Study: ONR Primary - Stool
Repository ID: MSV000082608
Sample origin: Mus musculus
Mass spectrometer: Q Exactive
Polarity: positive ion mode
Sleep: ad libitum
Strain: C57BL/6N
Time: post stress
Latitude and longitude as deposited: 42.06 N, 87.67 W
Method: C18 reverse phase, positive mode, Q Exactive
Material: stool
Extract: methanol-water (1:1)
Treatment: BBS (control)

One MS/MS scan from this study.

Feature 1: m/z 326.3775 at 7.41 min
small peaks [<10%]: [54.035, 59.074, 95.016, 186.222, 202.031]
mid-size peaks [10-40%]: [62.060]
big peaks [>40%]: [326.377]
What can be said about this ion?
Composition C22H48N+; not identified further.
